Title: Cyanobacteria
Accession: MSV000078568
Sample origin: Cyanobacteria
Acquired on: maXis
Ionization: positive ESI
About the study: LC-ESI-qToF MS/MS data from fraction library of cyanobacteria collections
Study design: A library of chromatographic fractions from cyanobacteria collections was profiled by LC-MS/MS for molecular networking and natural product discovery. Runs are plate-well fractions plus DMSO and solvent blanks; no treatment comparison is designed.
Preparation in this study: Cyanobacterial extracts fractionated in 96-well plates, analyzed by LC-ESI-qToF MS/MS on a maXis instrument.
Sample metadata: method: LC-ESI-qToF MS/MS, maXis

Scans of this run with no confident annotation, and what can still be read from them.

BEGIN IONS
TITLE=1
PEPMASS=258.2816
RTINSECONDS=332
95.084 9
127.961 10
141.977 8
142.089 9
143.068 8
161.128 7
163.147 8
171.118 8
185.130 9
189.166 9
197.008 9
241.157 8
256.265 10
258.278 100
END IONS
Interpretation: Best ion formula, uncertain: C16H36NO+. This scan alone may not settle the call.

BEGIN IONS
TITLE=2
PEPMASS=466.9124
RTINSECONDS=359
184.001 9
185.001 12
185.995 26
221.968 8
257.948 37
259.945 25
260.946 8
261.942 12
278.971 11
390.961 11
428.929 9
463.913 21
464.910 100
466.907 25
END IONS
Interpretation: Likely inorganic or metal-containing ion.

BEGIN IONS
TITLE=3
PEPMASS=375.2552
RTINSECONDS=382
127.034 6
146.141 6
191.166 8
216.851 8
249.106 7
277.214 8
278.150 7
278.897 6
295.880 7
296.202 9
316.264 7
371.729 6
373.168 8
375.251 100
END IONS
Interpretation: Best ion formula, uncertain: C21H36NaO4+. Another ion of the same compound would help confirm this.

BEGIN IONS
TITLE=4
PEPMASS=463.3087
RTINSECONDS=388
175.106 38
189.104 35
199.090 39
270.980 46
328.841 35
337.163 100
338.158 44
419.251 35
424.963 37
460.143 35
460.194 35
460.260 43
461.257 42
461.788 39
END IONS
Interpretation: Best ion formula, uncertain: C25H44NaO6+. Another ion of the same compound would help confirm this.

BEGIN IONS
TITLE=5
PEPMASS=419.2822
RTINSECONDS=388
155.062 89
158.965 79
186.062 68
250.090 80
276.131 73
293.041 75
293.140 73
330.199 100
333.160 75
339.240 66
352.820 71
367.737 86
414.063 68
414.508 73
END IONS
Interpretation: Best ion formula, uncertain: C23H40NaO5+. Another ion of the same compound would help confirm this.

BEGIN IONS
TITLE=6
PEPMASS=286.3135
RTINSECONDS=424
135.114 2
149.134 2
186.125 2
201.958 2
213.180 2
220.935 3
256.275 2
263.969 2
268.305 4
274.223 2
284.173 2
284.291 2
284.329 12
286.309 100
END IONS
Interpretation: The ion is C18H40NO+. This scan alone may not settle the call.

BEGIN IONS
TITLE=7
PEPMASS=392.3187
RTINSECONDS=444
150.086 14
177.120 13
178.118 16
192.135 12
220.168 22 C14H22NO+
221.175 100
222.179 16
236.162 35 C14H22NO2+
250.178 47 C15H24NO2+
251.181 12
276.195 13 C17H26NO2+
290.204 21
374.302 46 C24H40NO2+
375.309 11
END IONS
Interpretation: Best ion formula, uncertain: C24H42NO3+. This scan alone may not settle the call.

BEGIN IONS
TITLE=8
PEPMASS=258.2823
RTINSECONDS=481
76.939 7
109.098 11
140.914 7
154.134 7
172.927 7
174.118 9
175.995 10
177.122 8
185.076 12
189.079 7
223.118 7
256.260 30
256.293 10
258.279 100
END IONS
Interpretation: Best ion formula, uncertain: C16H36NO+. This scan alone may not settle the call.

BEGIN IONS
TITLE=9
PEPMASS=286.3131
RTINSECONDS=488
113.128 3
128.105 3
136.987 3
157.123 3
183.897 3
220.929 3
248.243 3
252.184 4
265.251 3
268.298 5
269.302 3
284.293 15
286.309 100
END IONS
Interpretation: Best ion formula, uncertain: C18H40NO+. This scan alone may not settle the call.

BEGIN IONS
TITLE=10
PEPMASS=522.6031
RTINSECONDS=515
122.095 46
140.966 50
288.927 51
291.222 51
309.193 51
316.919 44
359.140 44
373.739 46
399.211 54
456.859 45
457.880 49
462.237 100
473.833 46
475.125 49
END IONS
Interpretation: Best ion formula, uncertain: C36H76N+. This scan alone may not settle the call.

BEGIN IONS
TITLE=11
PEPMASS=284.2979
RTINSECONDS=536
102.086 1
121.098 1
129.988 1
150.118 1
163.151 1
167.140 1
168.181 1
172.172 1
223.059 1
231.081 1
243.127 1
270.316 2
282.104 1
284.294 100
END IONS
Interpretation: Best ion formula, uncertain: C18H38NO+. This scan alone may not settle the call.

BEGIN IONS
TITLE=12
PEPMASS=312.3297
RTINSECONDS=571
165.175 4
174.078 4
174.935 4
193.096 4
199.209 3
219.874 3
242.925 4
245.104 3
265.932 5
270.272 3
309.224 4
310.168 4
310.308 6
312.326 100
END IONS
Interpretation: Best ion formula, uncertain: C20H42NO+. This scan alone may not settle the call.

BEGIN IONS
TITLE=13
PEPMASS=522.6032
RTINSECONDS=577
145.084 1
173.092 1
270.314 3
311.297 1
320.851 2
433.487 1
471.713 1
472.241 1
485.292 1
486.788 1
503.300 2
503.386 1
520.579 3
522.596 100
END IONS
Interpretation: Best ion formula, uncertain: C36H76N+. This scan alone may not settle the call.

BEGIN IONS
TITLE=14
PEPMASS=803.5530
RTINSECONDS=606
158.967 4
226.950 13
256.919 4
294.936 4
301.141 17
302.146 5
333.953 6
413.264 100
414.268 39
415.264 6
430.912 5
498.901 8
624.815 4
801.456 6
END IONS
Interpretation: Best ion formula, uncertain: C48H76NaO8+. This scan alone may not settle the call.

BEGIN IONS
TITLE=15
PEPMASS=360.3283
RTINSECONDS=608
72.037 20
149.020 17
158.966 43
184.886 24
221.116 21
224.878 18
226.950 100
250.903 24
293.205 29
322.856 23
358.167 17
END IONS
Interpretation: Best ion formula, uncertain: C22H43NNaO+. Another ion of the same compound would help confirm this.

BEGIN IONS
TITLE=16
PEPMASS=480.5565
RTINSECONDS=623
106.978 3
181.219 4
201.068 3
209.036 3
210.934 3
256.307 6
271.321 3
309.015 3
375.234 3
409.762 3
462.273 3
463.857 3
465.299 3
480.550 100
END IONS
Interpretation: Best ion formula, uncertain: C33H70N+. This scan alone may not settle the call.

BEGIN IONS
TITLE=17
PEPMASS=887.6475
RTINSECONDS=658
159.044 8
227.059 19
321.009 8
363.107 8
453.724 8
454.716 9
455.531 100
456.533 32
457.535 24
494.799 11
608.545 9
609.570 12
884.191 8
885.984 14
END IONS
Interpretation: Best ion formula, uncertain: C54H88NaO8+. This scan alone may not settle the call. Much of the strong signal is not assigned to this ion.

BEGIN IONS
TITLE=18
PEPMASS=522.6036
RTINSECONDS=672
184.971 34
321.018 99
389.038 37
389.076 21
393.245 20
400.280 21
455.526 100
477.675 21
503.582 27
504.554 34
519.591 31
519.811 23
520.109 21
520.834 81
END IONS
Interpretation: Best ion formula, uncertain: C36H76N+. This scan alone may not settle the call.

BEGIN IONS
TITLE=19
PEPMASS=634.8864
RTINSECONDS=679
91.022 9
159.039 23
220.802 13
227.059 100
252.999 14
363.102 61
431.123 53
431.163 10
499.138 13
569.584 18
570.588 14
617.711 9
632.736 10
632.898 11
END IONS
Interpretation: Likely inorganic or metal-containing ion. This scan alone may not settle the call.

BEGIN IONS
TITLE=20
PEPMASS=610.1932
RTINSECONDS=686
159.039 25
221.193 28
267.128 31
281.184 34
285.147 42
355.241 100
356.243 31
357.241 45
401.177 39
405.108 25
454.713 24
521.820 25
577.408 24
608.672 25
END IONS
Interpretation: Likely siloxane background ion. This scan alone may not settle the call.

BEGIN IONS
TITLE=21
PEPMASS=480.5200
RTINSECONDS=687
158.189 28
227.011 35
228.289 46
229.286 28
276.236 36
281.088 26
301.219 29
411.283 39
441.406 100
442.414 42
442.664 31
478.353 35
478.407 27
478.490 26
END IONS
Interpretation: Best ion formula, uncertain: C32H66NO+. This scan alone may not settle the call. Much of the strong signal is not assigned to this ion.

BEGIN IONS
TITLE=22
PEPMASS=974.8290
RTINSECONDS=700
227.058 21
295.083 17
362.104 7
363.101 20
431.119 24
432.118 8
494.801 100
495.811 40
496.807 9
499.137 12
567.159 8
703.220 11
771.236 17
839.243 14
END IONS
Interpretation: Best ion formula, uncertain: C63H108NO6+. This scan alone may not settle the call. Much of the strong signal is not assigned to this ion.

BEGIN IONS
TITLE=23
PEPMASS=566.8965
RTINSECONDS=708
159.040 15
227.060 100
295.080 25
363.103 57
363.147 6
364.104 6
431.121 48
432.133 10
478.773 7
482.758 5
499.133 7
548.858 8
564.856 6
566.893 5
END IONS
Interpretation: Likely inorganic or metal-containing ion. This scan alone may not settle the call.

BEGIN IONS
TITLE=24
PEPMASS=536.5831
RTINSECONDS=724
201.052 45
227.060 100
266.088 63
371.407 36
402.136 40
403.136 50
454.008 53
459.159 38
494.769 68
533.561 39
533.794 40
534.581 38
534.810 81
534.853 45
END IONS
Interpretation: Best ion formula, uncertain: C36H74NO+. This scan alone may not settle the call.

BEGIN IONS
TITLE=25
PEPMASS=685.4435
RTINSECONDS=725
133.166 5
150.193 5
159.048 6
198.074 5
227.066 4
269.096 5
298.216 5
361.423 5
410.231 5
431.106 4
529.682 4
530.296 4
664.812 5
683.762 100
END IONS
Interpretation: Best ion formula, uncertain: C42H63NaO4P+. Another ion of the same compound would help confirm this. Much of the strong signal is not assigned to this ion.

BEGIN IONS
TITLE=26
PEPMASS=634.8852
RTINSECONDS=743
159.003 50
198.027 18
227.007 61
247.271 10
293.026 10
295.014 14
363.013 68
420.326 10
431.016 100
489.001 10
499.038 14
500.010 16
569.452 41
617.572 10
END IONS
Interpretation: Likely inorganic or metal-containing ion. This scan alone may not settle the call.
